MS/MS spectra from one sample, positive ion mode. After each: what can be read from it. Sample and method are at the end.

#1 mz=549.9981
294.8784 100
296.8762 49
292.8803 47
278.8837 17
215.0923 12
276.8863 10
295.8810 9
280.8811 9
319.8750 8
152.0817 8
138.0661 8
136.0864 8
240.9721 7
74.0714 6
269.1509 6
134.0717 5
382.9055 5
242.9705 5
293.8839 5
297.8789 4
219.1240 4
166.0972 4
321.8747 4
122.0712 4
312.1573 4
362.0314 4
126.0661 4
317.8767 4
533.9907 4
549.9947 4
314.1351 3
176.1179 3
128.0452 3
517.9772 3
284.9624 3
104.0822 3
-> Likely inorganic or metal-containing ion. (p = 0.80). Observed at 428 s.

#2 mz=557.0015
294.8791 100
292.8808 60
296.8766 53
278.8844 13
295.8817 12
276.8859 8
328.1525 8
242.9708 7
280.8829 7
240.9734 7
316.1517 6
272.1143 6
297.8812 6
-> Likely inorganic or metal-containing ion. (p = 0.80). Observed at 436 s.

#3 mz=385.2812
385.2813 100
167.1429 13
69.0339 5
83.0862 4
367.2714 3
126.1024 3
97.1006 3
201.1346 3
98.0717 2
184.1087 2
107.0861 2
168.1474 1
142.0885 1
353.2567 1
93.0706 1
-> Neutral losses: H2O to 367.2714. Candidate ion formulas, none certain: C19H37N4O4+, score 0.90. If right, neutral C19H36N4O4, [M+H]+. Under C19H37N4O4+: main product ions: 367.2714 C19H35N4O3+, 353.2567 C18H33N4O3+, 201.1346 C8H17N4O2+, 184.1087 C8H14N3O2+, 167.1429 C11H19O+, 126.1024 C6H12N3+, 107.0861 C8H11+, 98.0717 C4H8N3+, 97.1006 C7H13+, 93.0706 C7H9+, 83.0862 C6H11+, 69.0339 C4H5O+. Observed at 431 s.

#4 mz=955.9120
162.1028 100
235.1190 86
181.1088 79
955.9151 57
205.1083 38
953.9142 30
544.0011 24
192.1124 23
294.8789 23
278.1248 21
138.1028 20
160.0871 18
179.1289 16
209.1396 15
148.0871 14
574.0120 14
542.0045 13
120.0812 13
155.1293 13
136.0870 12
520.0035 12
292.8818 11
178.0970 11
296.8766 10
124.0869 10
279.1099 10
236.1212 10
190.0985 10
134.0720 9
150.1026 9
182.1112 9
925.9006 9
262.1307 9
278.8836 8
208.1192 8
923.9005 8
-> Small ions: 162.1028 C9H12N3+, 160.0871 C9H10N3+, 155.1293 C7H15N4+, 150.1026 C8H12N3+, 148.0871 C8H10N3+, 136.0870 C7H10N3+, 124.0869 C6H10N3+, 120.0812 C8H10N+. Observed at 449 s.

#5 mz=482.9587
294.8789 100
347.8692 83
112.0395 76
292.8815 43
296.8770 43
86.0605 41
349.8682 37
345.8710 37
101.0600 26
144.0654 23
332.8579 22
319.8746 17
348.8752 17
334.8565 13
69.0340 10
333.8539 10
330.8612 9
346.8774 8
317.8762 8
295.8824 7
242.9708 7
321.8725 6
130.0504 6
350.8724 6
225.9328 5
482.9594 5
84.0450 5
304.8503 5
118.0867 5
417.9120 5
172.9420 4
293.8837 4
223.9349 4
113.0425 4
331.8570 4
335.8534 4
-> Likely inorganic or metal-containing ion. (p = 0.80). Observed at 431 s.

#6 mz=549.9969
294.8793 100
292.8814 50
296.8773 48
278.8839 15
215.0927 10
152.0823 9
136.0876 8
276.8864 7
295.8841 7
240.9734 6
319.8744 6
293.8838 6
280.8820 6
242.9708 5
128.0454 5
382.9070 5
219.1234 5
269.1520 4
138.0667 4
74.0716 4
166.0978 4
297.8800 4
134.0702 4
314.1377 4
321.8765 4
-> Likely inorganic or metal-containing ion. (p = 0.80). Observed at 432 s.

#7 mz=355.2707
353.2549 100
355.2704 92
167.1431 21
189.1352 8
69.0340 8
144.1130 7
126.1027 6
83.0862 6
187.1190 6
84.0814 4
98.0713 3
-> Tentative composition C18H35N4O3+. This scan alone may not settle the call. Observed at 431 s.

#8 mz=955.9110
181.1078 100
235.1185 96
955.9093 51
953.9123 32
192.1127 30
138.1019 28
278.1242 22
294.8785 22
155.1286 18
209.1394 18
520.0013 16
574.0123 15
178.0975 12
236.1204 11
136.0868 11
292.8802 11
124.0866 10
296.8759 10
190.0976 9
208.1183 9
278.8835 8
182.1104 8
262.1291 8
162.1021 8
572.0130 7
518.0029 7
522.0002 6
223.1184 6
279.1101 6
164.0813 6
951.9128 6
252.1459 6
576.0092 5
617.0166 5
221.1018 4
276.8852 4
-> Small ions: 162.1021 C9H12N3+, 155.1286 C7H15N4+, 136.0868 C7H10N3+, 124.0866 C6H10N3+. Observed at 446 s.

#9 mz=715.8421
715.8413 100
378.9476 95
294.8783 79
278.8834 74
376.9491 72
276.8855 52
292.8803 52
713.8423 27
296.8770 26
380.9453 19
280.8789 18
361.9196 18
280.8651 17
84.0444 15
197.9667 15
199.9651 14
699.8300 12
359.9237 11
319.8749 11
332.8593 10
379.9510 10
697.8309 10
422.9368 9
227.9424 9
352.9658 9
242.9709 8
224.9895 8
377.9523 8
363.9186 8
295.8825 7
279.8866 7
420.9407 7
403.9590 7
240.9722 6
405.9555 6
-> Neutral losses: H2O to 697.8309. Small ions: 84.0444 C4H6NO+. Commonly read as 84.0444 (glutamate or glutamine fragment), though other structures fit. Observed at 430 s.

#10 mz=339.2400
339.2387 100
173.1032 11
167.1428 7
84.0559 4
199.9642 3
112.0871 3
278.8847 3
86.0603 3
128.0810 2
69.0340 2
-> Candidate ion formulas, none certain: C17H31N4O3+, score 0.54. If right, neutral C17H30N4O3, [M+H]+. Under C17H31N4O3+: fragment formulas: 173.1032 C6H13N4O2+, 167.1428 C11H19O+, 112.0871 C5H10N3+, 86.0603 C4H8NO+, 84.0559 C3H6N3+, 69.0340 C4H5O+. Observed at 427 s.

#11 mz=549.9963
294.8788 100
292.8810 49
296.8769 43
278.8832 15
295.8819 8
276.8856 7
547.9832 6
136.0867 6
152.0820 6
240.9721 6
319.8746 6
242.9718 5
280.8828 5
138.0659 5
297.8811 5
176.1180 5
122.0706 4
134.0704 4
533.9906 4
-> Likely inorganic or metal-containing ion. (p = 0.80). Observed at 436 s.

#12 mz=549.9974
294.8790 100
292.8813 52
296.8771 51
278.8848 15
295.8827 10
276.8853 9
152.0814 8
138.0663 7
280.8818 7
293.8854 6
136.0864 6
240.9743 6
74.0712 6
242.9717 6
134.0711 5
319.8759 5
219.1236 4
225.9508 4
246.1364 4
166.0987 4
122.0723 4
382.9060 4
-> Likely inorganic or metal-containing ion. (p = 0.80). Observed at 435 s.

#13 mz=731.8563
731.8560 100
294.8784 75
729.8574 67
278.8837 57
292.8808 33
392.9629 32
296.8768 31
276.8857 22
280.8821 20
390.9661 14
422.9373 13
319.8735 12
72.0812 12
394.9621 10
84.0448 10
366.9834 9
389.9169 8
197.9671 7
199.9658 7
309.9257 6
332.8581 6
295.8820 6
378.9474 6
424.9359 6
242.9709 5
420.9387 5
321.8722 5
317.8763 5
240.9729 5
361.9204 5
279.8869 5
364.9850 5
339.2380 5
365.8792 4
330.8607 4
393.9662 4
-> Small ions: 84.0448 C4H6NO+, 72.0812 C4H10N+. Observed at 429 s.

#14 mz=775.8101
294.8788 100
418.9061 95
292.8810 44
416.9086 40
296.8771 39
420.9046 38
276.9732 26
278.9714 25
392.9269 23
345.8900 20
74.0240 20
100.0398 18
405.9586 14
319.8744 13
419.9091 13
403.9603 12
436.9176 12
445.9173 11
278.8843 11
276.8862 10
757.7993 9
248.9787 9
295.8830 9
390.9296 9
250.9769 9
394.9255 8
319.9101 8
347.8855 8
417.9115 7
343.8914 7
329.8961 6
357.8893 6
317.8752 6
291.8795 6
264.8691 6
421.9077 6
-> Small ions: 100.0398 C4H6NO2+, 74.0240 C2H4NO2+. Observed at 447 s.

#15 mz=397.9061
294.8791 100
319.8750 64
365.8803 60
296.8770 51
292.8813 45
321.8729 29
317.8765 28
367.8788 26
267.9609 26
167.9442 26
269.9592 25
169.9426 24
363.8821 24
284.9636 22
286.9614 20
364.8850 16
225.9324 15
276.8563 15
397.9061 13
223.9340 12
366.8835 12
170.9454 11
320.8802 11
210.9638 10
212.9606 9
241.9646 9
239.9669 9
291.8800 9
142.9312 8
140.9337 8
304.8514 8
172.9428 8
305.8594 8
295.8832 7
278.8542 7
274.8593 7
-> Likely inorganic or metal-containing ion. (p = 0.80). Observed at 431 s.

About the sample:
Organism: Aplysina (sponge)
Extract: dichloromethane-methanol (1:1)
Method: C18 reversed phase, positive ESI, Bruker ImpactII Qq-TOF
Material: frozen sponge tissue
Title: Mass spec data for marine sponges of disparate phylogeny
